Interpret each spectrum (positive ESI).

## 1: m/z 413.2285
95.0852,77 [C7H11+]
109.1008,98 [C8H13+]
119.0850,81 [C9H11+]
123.1163,98 [C9H15+]
145.1007,85 [C11H13+]
147.1159,79 [C11H15+]
151.1113,92 [C10H15O+]
159.1166,134 [C12H15+]
165.0905,88 [C10H13O2+]
173.0956,81 [C12H13O+]
201.1274,80
203.1057,96 [C13H15O2+]
231.0617,78 [C11H12NaO4+ (loss of C12H22O)]
367.2609,118
395.2185,136
395.2553,119
395.2915,143
413.2268,999 [C23H34NaO5+ precursor]
Interpretation: Ion formula probably C23H34NaO5+. It comes off at 9.3 min.

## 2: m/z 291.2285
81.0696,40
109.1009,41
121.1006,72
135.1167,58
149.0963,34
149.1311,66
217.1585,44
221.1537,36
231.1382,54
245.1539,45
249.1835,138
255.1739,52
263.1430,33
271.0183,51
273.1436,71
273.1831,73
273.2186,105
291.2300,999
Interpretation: Low-mass fragments fit 149.1311 C11H17+, 109.1009 C8H13+, 81.0696 C6H9+. It comes off at 9.7 min.

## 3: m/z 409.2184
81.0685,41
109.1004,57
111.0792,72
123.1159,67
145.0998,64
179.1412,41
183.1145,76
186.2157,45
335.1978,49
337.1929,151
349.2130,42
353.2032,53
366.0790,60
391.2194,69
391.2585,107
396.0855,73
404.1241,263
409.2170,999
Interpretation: Low-mass fragments fit 145.0998 C11H13+, 123.1159 C9H15+, 109.1004 C8H13+. It comes off at 9.8 min.

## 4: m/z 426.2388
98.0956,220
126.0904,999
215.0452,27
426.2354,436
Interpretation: Formula candidates: C22H37NO5P+ (score 0.71, explains 78%). Top candidate: [M+H]+ of C22H36NO5P. Under C22H37NO5P+: fragments: 126.0904 C7H12NO+, 98.0956 C6H12N+. It comes off at 10.0 min.

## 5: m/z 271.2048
109.1003,12 [C8H13+ (loss of C11H14O)]
121.0641,18 [C8H9O+ (loss of C11H18)]
175.1103,32 [C12H15O+ (loss of C7H12)]
187.1107,57 [C13H15O+ (loss of C6H12)]
189.1268,16 [C13H17O+ (loss of C6H10)]
201.0895,10
201.1257,11 [C14H17O+ (loss of C5H10)]
211.1110,10
211.1465,14 [C16H19+ (loss of C3H8O)]
215.1049,9
215.1425,23 [C15H19O+ (loss of C4H8)]
225.1272,11
225.1621,8 [C17H21+ (loss of C2H6O)]
229.1584,19
243.2084,11 [C18H27+ (loss of CO)]
253.1555,16
253.1928,18 [C19H25+ (loss of H2O)]
271.2041,999 [C19H27O+ precursor]
Interpretation: Ion formula probably C19H27O+. A better scan would help confirm this. It comes off at 10.2 min.

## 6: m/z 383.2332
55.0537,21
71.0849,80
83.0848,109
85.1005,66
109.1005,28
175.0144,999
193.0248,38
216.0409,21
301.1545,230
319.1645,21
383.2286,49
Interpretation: Formula candidates: C21H36O4P+ (score 0.43, explains 81%). Low-mass fragments fit 85.1005 C6H13+, 83.0848 C6H11+, 71.0849 C5H11+. It comes off at 10.4 min.

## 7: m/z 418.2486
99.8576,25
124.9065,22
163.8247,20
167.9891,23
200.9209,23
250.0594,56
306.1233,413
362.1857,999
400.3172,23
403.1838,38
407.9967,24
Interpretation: Formula candidates: C24H37NO3P+ (score 0.15, explains 42%). Mass differences fit C4H8 to 362.1857. It comes off at 10.8 min.

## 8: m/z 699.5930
57.0700,68 [C4H9+]
69.0698,36
71.0849,173 [C5H11+]
73.0277,79 [C3H5O2+]
77.0049,75 [C2H5OS+]
83.0853,48 [C6H11+]
85.1004,166 [C6H13+]
89.0051,27
97.1003,80 [C7H13+]
104.9996,999 [C3H5O2S+]
111.1164,49 [C8H15+]
123.0105,64 [C3H7O3S+]
146.0262,27
147.0467,26
159.0108,30
177.0217,23
371.1617,28
Interpretation: Ion formula probably C42H83O5S+. Likely class: Carboxylic acids and derivatives. It comes off at 11.3 min.

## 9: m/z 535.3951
311.1447,105 [C14H24NaO6+]
312.1482,13
535.3935,999 [C30H56NaO6+ precursor]
Interpretation: Ion formula probably C30H56NaO6+. It comes off at 11.5 min.
Chance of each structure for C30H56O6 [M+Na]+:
  0.21 tris(2-ethylhexyl) propane-1,2,3-tricarboxylate, CCCCC(CC)COC(=O)CC(CC(=O)OCC(CC)CCCC)C(=O)OCC(CC)CCCC
  0.03 CCCCC(CC)COC(=O)CC(C(=O)OCC(CC)CCCC)C(C(=O)OC)C(CC)CCCC
  0.76 other

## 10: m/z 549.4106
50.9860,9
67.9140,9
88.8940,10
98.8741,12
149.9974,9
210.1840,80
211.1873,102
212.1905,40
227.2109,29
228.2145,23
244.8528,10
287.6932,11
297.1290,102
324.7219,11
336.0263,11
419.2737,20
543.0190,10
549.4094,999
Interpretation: Ion formula probably C31H58NaO6+. A better scan would help confirm this. It comes off at 12.4 min.

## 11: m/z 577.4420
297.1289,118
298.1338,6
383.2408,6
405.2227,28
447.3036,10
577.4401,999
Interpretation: Formula candidates: C33H62NaO6+ (score 0.10, explains 78%). It comes off at 12.5 min.

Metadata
Source given for the study: environmental samples
Acquired on: LTQ Orbitrap Elite
Run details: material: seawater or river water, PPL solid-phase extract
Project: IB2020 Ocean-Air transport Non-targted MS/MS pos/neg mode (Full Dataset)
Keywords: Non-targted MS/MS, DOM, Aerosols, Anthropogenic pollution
